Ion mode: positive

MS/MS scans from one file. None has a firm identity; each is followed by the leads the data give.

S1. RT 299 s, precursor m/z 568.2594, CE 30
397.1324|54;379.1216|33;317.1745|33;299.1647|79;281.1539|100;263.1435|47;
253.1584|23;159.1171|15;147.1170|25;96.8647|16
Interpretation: Ion formula probably C28H42NO9S+.

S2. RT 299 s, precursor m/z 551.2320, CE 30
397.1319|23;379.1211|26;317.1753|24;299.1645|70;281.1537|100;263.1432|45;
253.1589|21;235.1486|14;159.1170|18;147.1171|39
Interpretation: C28H39O9S+; most likely C28H38O9S as [M+H]+. No structure assigned.

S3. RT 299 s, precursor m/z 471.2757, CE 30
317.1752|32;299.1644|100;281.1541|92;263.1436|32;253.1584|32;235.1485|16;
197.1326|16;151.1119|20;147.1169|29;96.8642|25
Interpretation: C28H39O6+; most likely C28H38O6 as [M+H]+. No structure assigned. Class: Steroids and steroid derivatives.
Peak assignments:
147.1169 C11H15+
151.1119 C10H15O+
197.1326 C15H17+
235.1485 C18H19+
263.1436 C19H19O+
281.1541 C19H21O2+
317.1752 C19H25O4+
Candidates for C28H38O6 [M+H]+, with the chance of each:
Withanone, CC1=C(C)C(=O)OC(C(C)C2(O)CCC3C4C5OC5C5(O)CC=CC(=O)C5(C)C4CCC32C)C1, p=0.20
jaborosalactone L, CC1=C(C)C(=O)OC(C(C)C2(O)CCC3C4CC5OC56CC=CC(=O)C6(CO)C4CCC32C)C1, p=0.06
other, p=0.74

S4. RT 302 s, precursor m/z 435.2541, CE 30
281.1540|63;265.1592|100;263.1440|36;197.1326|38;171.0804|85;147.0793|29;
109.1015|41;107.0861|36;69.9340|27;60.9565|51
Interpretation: Ion formula probably C28H35O4+.
Peak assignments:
107.0861 C8H11+
109.1015 C8H13+
171.0804 C12H11O+
197.1326 C15H17+
263.1440 C19H19O+
265.1592 C19H21O+
281.1540 C19H21O2+

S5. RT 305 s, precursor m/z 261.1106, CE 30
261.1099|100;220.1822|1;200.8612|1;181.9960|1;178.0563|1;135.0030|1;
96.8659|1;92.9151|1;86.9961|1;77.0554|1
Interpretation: Composition C13H18NaO4+; not identified further. Another ion of the same compound would help confirm this.

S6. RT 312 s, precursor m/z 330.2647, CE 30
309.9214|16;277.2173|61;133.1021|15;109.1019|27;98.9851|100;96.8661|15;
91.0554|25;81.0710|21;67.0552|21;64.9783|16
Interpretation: C18H36NO4+; most likely C18H32O4 as [M+NH4]+. No structure assigned.
Peak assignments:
67.0552 C5H7+
81.0710 C6H9+
91.0554 C7H7+
109.1019 C8H13+
133.1021 C10H13+
277.2173 C18H29O2+

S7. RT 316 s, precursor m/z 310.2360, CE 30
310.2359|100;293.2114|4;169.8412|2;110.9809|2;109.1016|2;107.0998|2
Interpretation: Ion formula probably C16H33NNaO3+.
Peak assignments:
109.1016 C8H13+
293.2114 C16H30NaO3+
310.2359 C16H33NNaO3+ precursor
Candidates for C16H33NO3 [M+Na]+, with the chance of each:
N-[2-(2-hydroxyethoxy)ethyl]dodecanamide, CCCCCCCCCCCC(=O)NCCOCCO, p=0.14
Lauryl diethanolamide, CCCCCCCCCCCC(=O)N(CCO)CCO, p=0.06
other, p=0.80

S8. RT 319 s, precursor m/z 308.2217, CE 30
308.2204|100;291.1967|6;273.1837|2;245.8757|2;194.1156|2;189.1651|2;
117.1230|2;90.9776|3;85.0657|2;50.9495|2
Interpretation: Ion formula probably C16H31NNaO3+. Another ion of the same compound would help confirm this.

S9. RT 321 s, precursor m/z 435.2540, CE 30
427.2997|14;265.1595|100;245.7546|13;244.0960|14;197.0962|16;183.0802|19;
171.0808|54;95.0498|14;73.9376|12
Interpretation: Ion formula probably C28H35O4+.
Peak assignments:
95.0498 C6H7O+
171.0808 C12H11O+
197.0962 C14H13O+
265.1595 C19H21O+

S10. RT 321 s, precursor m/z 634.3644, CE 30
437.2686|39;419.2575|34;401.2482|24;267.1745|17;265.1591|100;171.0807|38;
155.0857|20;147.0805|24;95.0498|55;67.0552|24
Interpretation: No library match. Formula: undetermined. Fragments with one fitting formula: 95.0498 C6H7O+, 67.0552 C5H7+.

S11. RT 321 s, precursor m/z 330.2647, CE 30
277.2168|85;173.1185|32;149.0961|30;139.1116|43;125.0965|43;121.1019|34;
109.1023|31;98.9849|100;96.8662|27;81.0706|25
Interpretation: C18H36NO4+; most likely C18H32O4 as [M+NH4]+. No structure assigned.
Peak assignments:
81.0706 C6H9+
109.1023 C8H13+
121.1019 C9H13+
125.0965 C8H13O+
139.1116 C9H15O+
149.0961 C10H13O+
173.1185 C9H17O3+
277.2168 C18H29O2+

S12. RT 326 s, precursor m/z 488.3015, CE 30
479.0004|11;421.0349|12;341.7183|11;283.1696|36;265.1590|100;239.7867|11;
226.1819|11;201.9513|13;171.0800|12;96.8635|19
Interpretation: Ion formula probably C28H42NO6+.

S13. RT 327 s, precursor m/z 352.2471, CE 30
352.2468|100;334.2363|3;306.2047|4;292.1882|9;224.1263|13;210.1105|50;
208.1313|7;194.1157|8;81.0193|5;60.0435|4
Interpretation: Ion formula probably C18H35NNaO4+.
Peak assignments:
81.0193 CH5O4+
194.1157 C9H17NNaO2+
208.1313 C10H19NNaO2+
210.1105 C9H17NNaO3+
224.1263 C10H19NNaO3+
306.2047 C16H29NNaO3+
334.2363 C18H33NNaO3+
352.2468 C18H35NNaO4+ precursor

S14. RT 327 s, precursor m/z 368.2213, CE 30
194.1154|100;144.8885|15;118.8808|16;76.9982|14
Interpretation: Ion formula probably C18H35KNO4+. Another ion of the same compound would help confirm this. Some main peaks are unassigned, so the spectrum may be mixed.

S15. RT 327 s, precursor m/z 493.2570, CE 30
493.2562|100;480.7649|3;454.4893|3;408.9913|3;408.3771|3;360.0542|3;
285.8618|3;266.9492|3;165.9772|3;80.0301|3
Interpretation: Composition C28H38NaO6+; not identified further. This scan alone may not settle the call.

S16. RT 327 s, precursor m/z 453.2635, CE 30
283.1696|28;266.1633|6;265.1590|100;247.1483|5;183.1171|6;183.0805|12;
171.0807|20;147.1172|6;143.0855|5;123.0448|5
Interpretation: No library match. Formula: undetermined. Fragments with one fitting formula: 147.1172 C11H15+, 123.0448 C7H7O2+.

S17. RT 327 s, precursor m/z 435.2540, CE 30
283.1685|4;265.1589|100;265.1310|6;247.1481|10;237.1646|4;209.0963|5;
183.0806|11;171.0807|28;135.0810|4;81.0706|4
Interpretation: Composition C28H35O4+; not identified further.

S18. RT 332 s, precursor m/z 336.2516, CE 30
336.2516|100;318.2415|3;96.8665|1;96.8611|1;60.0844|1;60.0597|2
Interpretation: Ion formula probably C18H35NNaO3+.

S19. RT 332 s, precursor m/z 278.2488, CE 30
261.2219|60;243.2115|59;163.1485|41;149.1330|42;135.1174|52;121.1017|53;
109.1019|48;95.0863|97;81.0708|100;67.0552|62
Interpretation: Likely the lipid FA 18:3 amide (C18H31NO, [M+H]+).
Peak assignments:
67.0552 C5H7+
81.0708 C6H9+
95.0863 C7H11+
109.1019 C8H13+
121.1017 C9H13+
135.1174 C10H15+
149.1330 C11H17+
163.1485 C12H19+
243.2115 C18H27+
261.2219 C18H29O+

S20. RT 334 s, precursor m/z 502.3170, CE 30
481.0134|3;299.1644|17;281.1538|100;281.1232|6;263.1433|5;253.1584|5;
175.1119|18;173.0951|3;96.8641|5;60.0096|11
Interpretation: Ion formula probably C29H44NO6+.

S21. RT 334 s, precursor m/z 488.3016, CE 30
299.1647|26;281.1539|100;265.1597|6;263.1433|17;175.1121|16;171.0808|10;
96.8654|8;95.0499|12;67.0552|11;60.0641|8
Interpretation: C28H42NO6+; most likely C28H38O6 as [M+NH4]+. No structure assigned.

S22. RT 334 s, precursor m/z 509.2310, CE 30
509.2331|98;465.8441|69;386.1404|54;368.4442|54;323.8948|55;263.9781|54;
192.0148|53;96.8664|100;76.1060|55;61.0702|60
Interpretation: Composition C28H38KO6+; not identified further. Another ion of the same compound would help confirm this. Some main peaks are unassigned, so the spectrum may be mixed.

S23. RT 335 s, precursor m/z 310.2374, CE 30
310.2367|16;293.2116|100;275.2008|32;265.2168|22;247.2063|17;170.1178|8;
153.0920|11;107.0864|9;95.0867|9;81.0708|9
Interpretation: Ion formula probably C18H32NO3+.
Peak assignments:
81.0708 C6H9+
95.0867 C7H11+
107.0864 C8H11+
153.0920 C9H13O2+
170.1178 C9H16NO2+
247.2063 C17H27O+
265.2168 C17H29O2+
293.2116 C18H29O3+
310.2367 C18H32NO3+ precursor

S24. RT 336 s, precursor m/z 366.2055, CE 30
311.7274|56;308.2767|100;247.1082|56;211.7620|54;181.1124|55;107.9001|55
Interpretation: Ion formula probably C18H33KNO4+. Another ion of the same compound would help confirm this. Some main peaks are unassigned, so the spectrum may be mixed.

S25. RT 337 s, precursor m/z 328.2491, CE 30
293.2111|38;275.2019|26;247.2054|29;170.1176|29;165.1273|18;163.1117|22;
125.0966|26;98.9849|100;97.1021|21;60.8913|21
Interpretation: Ion formula probably C18H34NO4+.
Peak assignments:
97.1021 C7H13+
125.0966 C8H13O+
163.1117 C11H15O+
165.1273 C11H17O+
170.1176 C9H16NO2+
275.2019 C18H27O2+

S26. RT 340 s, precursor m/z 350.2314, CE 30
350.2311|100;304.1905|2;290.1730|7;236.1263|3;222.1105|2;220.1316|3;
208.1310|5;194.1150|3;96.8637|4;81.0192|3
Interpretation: Ion formula probably C18H33NNaO4+.

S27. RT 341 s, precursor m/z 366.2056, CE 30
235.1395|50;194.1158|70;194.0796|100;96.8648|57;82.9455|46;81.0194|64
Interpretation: Ion formula probably C18H33KNO4+. Another ion of the same compound would help confirm this.

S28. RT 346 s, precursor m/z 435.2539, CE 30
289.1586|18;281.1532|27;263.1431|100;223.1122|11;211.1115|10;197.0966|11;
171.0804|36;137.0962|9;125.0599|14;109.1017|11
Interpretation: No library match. Formula: undetermined. Fragments with one fitting formula: 109.1017 C8H13+.

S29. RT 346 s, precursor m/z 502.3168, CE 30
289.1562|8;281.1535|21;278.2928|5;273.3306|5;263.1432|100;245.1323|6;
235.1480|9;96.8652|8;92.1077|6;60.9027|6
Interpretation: Ion formula probably C29H44NO6+. Another ion of the same compound would help confirm this.

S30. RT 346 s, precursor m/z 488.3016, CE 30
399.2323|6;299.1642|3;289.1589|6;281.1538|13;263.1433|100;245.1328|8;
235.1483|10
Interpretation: C28H42NO6+; most likely C28H38O6 as [M+NH4]+. No structure assigned.

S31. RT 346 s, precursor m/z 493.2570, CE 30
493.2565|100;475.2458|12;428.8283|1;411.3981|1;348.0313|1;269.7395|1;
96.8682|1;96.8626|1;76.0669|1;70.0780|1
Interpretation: C28H38NaO6+; most likely C28H38O6 as [M+Na]+. No structure assigned.

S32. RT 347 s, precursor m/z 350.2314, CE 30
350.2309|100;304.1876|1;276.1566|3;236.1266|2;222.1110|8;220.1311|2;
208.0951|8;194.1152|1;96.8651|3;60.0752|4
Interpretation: Ion formula probably C18H33NNaO4+.
Peak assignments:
208.0951 C9H15NNaO3+
220.1311 C11H19NNaO2+
222.1110 C10H17NNaO3+
236.1266 C11H19NNaO3+
350.2309 C18H33NNaO4+ precursor

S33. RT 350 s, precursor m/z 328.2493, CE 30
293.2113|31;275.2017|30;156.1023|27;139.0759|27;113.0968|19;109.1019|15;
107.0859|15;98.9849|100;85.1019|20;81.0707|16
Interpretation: Ion formula probably C18H34NO4+.
Peak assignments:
81.0707 C6H9+
85.1019 C6H13+
107.0859 C8H11+
109.1019 C8H13+
113.0968 C7H13O+
139.0759 C8H11O2+
156.1023 C8H14NO2+
275.2017 C18H27O2+

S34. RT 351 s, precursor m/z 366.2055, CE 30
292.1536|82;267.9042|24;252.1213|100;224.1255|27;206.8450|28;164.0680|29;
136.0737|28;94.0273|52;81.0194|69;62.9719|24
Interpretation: Ion formula probably C18H33KNO4+. Another ion of the same compound would help confirm this. Some main peaks are unassigned, so the spectrum may be mixed.
